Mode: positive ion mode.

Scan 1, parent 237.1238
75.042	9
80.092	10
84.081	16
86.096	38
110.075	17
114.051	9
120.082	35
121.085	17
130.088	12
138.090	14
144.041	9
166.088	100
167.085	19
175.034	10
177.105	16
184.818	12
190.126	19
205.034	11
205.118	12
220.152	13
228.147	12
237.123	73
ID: The ion is C12H17N2O3+. This scan alone may not settle the call. Retention 1.8 min.

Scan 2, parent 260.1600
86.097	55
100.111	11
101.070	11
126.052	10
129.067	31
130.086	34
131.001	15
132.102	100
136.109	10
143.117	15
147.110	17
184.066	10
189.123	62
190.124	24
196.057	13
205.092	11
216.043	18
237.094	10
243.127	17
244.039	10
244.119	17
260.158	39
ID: Ion C11H22N3O4+, likely [M+H]+ of C11H21N3O4; structure open. Retention 1.8 min.
Fragment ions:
- m/z 86.097 C5H12N+ (loss of C6H10N2O4)
- m/z 100.111 C6H14N+ (loss of C5H8N2O4)
- m/z 130.086 C6H12NO2+ (loss of C5H10N2O2)
- m/z 132.102 C6H14NO2+ (loss of C5H8N2O2)
- m/z 143.117 C7H15N2O+ (loss of C4H7NO3)
- m/z 189.123 C8H17N2O3+ (loss of C3H5NO)
- m/z 260.158 precursor
Chance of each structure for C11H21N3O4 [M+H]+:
- Ala-Gly-Ile, CCC(C)C(NC(=O)CNC(=O)C(C)N)C(=O)O 0.06
- Ala-Gly-Leu, CC(C)CC(NC(=O)CNC(=O)C(C)N)C(=O)O 0.04
- Gln-Leu, CC(C)CC(NC(=O)C(N)CCC(N)=O)C(=O)O 0.04
- none of these 0.86

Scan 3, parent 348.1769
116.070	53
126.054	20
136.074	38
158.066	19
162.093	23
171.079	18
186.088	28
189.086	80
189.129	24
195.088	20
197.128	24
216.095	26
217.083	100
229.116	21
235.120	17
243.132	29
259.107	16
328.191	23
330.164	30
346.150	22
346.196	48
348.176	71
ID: Best ion formula, uncertain: C14H26N3O7+. This scan alone may not settle the call. Retention 1.8 min.

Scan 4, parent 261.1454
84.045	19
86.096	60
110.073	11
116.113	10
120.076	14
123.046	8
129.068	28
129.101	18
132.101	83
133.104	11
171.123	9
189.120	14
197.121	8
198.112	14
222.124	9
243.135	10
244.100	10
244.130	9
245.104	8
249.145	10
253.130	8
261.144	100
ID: [M+H]+ of C11H20N2O5; a weak lead is gamma-Glutamylleucine, CC(C)CC(NC(=O)CCC(N)C(=O)O)C(=O)O or something close to it. Class: Carboxylic acids and derivatives. This scan alone may not settle the call. Retention 1.8 min.
Fragment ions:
- m/z 84.045 C4H6NO+ (loss of C7H15NO4)
- m/z 86.096 C5H12N+ (loss of C6H9NO5)
- m/z 129.101 C6H13N2O+ (loss of C5H8O4)
- m/z 132.101 C6H14NO2+ (loss of C5H7NO3)
- m/z 198.112 C10H16NO3+ (loss of CH5NO2)
- m/z 261.144 precursor
Chance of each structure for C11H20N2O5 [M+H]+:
- gamma-Glutamylleucine, CC(C)CC(NC(=O)CCC(N)C(=O)O)C(=O)O 0.30
- gamma-Glu-Ile, CCC(C)C(NC(=O)CCC(N)C(=O)O)C(=O)O 0.23
- 2-[[(4S)-4-amino-4-carboxybutanoyl]amino]hexanoic acid, CCCCC(NC(=O)CCC(N)C(=O)O)C(=O)O 0.03
- none of these 0.44

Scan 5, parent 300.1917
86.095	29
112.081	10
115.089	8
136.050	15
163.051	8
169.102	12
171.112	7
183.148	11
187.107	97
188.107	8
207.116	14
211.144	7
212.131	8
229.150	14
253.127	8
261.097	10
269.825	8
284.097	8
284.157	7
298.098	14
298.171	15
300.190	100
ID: Ion C14H26N3O4+, likely [M+H]+ of C14H25N3O4; structure open. Retention 1.8 min.
Fragment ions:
- m/z 136.050 C6H6N3O+ (loss of C8H20O3)
- m/z 169.102 C13H13+ (loss of CH13N3O4)
- m/z 171.112 C8H15N2O2+ (loss of C6H11NO2)
- m/z 187.107 C8H15N2O3+ (loss of C6H11NO)
- m/z 188.107 C12H14NO+ (loss of C2H12N2O3)
- m/z 211.144 C11H19N2O2+ (loss of C3H7NO2)
- m/z 300.190 precursor
Chance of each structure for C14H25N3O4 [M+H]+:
- Ile-Pro-Ala, CCC(C)C(N)C(=O)N1CCCC1C(=O)NC(C)C(=O)O 0.37
- Leu-Pro-Ala, CC(C)CC(N)C(=O)N1CCCC1C(=O)NC(C)C(=O)O 0.18
- none of these 0.45

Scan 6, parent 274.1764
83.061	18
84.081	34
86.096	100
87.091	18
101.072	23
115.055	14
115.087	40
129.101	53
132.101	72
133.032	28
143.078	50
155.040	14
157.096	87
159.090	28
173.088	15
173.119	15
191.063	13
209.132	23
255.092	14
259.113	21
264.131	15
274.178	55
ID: Fragments with one fitting formula: 115.087 C5H11N2O+, 86.096 C5H12N+, 84.081 C5H10N+, 83.061 C4H7N2+. No confident formula. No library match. Retention 1.8 min.

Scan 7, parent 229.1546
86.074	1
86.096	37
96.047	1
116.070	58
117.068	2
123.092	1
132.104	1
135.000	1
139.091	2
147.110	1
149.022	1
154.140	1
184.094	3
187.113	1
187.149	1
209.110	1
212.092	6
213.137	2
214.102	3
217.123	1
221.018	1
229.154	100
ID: [M+H]+ of C11H20N2O3; a weak lead is H-Ile-Pro-OH, CCC(C)C(N)C(=O)N1CCCC1C(=O)O or something close to it. Class: Carboxylic acids and derivatives. Retention 1.8 min.
Fragment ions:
- m/z 86.096 C5H12N+ (loss of C6H9NO3)
- m/z 116.070 C5H10NO2+ (loss of C6H11NO)
- m/z 229.154 precursor
Chance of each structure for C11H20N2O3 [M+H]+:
- H-Ile-Pro-OH, CCC(C)C(N)C(=O)N1CCCC1C(=O)O 0.21
- Leucylproline, CC(C)CC(N)C(=O)N1CCCC1C(=O)O 0.09
- none of these 0.70

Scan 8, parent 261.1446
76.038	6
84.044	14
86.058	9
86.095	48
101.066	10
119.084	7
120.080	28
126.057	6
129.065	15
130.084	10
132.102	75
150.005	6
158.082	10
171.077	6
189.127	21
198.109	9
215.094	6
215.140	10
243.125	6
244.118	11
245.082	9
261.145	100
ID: [M+H]+ of C11H20N2O5; a weak lead is gamma-Glutamylleucine, CC(C)CC(NC(=O)CCC(N)C(=O)O)C(=O)O or something close to it. Class: Carboxylic acids and derivatives. Retention 1.8 min.
Fragment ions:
- m/z 84.044 C4H6NO+ (loss of C7H15NO4)
- m/z 120.080 C8H10N+ (loss of C3H11NO5)
- m/z 129.065 C5H9N2O2+ (loss of C6H12O3)
- m/z 132.102 C6H14NO2+ (loss of C5H7NO3)
- m/z 171.077 C7H11N2O3+ (loss of C4H10O2)
- m/z 215.140 C10H19N2O3+ (loss of CH2O2)
- m/z 244.118 C11H18NO5+ (loss of NH3)
- m/z 261.145 precursor
Chance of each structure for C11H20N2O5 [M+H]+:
- gamma-Glutamylleucine, CC(C)CC(NC(=O)CCC(N)C(=O)O)C(=O)O 0.41
- gamma-Glu-Ile, CCC(C)C(NC(=O)CCC(N)C(=O)O)C(=O)O 0.24
- Glu-Leu, CC(C)CC(NC(=O)C(N)CCC(=O)O)C(=O)O 0.03
- none of these 0.32

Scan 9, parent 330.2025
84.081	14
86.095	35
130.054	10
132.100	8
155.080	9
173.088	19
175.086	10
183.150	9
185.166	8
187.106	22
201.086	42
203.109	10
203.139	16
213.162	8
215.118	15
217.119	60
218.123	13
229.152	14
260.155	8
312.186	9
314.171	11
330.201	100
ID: Best ion formula, uncertain: C15H28N3O5+. This scan alone may not settle the call. Retention 1.8 min.

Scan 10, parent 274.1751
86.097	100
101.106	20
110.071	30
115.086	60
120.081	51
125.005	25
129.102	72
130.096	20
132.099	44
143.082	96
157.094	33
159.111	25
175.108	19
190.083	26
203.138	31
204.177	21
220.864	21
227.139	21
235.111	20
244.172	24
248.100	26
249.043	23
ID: Fragments with one fitting formula: 143.082 C6H11N2O2+, 129.102 C6H13N2O+, 115.086 C5H11N2O+, 110.071 C5H8N3+, 86.097 C5H12N+. No confident formula. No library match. Retention 1.8 min.

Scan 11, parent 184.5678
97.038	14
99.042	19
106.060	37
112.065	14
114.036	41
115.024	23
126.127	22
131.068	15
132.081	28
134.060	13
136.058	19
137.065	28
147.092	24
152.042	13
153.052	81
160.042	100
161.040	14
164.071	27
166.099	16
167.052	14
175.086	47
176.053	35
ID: No confident formula. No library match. Retention 1.9 min.

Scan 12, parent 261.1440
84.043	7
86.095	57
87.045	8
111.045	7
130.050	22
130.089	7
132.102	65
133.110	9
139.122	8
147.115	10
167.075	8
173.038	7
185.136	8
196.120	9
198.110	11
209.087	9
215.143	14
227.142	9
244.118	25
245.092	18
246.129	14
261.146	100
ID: [M+H]+ of C11H20N2O5; a weak lead is gamma-Glutamylleucine, CC(C)CC(NC(=O)CCC(N)C(=O)O)C(=O)O or something close to it. Retention 1.9 min.

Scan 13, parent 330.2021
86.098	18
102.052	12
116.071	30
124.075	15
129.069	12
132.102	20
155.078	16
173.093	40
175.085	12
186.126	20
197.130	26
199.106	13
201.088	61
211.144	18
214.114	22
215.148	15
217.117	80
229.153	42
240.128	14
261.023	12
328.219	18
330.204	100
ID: Best ion formula, uncertain: C15H28N3O5+. This scan alone may not settle the call. Retention 1.9 min.

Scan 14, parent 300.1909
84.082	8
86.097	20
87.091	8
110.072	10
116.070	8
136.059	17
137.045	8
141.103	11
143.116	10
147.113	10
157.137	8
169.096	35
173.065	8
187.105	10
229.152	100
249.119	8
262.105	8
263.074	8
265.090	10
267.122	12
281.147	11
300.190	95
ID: Best ion formula, uncertain: C14H26N3O4+. Retention 1.9 min.

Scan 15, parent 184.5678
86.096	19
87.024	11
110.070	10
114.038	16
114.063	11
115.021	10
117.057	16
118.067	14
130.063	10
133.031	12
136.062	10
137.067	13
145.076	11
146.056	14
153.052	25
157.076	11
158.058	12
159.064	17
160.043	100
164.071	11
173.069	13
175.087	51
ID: No confident formula. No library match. Retention 1.9 min.

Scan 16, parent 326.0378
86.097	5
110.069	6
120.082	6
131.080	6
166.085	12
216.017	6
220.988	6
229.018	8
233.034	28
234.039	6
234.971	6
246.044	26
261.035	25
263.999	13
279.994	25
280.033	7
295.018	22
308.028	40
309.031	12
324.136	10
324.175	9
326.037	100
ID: Best ion formula, uncertain: C11H12N5O3S2+. This scan alone may not settle the call. Retention 1.9 min.

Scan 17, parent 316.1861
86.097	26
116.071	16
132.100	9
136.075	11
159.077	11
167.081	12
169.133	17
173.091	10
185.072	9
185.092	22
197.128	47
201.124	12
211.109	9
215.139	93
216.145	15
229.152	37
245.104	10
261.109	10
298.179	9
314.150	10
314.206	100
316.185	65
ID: Best ion formula, uncertain: C14H26N3O5+. Retention 1.9 min.
Fragment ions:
- m/z 86.097 C5H12N+
- m/z 116.071 C5H10NO2+
- m/z 136.075 C8H10NO+ (loss of C6H16N2O4)
- m/z 159.077 C6H11N2O3+ (loss of C8H15NO2)
- m/z 167.081 C8H11N2O2+ (loss of C6H15NO3)
- m/z 169.133 C9H17N2O+ (loss of C5H9NO4)
- m/z 173.091 C7H13N2O3+ (loss of C7H13NO2)
- m/z 185.092 C8H13N2O3+ (loss of C6H13NO2)
- m/z 197.128 C10H17N2O2+ (loss of C4H9NO3)
- m/z 215.139 C10H19N2O3+ (loss of C4H7NO2)
- m/z 316.185 precursor

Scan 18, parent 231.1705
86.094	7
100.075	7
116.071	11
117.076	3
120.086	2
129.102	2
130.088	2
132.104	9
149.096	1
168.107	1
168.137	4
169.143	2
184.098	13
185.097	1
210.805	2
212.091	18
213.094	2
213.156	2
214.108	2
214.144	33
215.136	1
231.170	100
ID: Ion C11H23N2O3+, likely [M+H]+ of C11H22N2O3; structure open. This scan alone may not settle the call. Retention 1.9 min.
Fragment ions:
- m/z 100.075 C5H10NO+ (loss of C6H13NO2)
- m/z 116.071 C5H10NO2+ (loss of C6H13NO)
- m/z 129.102 C6H13N2O+ (loss of C5H10O2)
- m/z 149.096 C10H13O+ (loss of CH10N2O2)
- m/z 168.137 C10H18NO+ (loss of CH5NO2)
- m/z 214.144 C11H20NO3+ (loss of NH3)
- m/z 231.170 precursor

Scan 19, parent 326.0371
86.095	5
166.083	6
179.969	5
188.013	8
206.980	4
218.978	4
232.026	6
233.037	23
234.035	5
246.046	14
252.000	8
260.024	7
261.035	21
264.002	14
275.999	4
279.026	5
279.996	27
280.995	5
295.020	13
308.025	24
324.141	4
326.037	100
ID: Likely Urothion, CSc1c(C(O)CO)sc2nc3nc(N)[nH]c(=O)c3nc12 (C11H11N5O3S2, [M+H]+). Retention 1.9 min.

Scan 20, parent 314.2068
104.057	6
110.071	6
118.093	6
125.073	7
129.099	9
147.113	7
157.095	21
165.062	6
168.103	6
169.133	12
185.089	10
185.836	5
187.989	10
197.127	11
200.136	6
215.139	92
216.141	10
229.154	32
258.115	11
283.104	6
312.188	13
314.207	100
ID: Best ion formula, uncertain: C15H28N3O4+. Retention 1.9 min.
Fragment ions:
- m/z 110.071 C5H8N3+
- m/z 147.113 C6H15N2O2+ (loss of C9H13NO2)
- m/z 169.133 C9H17N2O+ (loss of C6H11NO3)
- m/z 215.139 C10H19N2O3+ (loss of C5H9NO)
- m/z 229.154 C11H21N2O3+ (loss of C4H7NO)
- m/z 314.207 precursor
Chance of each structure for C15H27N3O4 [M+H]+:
- Val-Pro-Val, CC(C)C(N)C(=O)N1CCCC1C(=O)NC(C(=O)O)C(C)C 0.34
- CC(C)(C)C(NC(=O)COCCN)C(=O)N1CCCC1C=O 0.05
- none of these 0.61

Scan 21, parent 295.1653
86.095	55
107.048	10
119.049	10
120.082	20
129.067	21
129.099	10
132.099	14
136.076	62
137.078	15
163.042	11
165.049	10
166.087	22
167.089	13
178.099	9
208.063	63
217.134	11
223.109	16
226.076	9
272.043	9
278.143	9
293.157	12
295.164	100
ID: Ion C15H23N2O4+, likely [M+H]+ of C15H22N2O4; structure open. Retention 1.9 min.

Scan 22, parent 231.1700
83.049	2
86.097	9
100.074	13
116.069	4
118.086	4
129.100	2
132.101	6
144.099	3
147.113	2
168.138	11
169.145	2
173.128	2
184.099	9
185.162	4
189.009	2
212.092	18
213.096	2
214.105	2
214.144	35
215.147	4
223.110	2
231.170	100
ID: Ion C11H23N2O3+, likely [M+H]+ of C11H22N2O3; structure open. This scan alone may not settle the call. Retention 1.9 min.
Fragment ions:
- m/z 83.049 C5H7O+ (loss of C6H16N2O2)
- m/z 86.097 C5H12N+ (loss of C6H11NO3)
- m/z 118.086 C5H12NO2+ (loss of C6H11NO)
- m/z 132.101 C6H14NO2+ (loss of C5H9NO)
- m/z 147.113 C6H15N2O2+ (loss of C5H8O)
- m/z 168.138 C10H18NO+ (loss of CH5NO2)
- m/z 173.128 C8H17N2O2+ (loss of C3H6O)
- m/z 214.144 C11H20NO3+ (loss of NH3)
- m/z 231.170 precursor

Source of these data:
Source: Mus musculus
Acquired on: maXis
Time: 4 months
Method: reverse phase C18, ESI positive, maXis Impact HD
Strain: FVB
Material: feces
Antibiotics: none
Treatment: high-fat diet
Extract: ethanol-water (9:1)
Health: FVB NASH driven HCC, CD8ko
Genotype: Cd8a knockout
Title: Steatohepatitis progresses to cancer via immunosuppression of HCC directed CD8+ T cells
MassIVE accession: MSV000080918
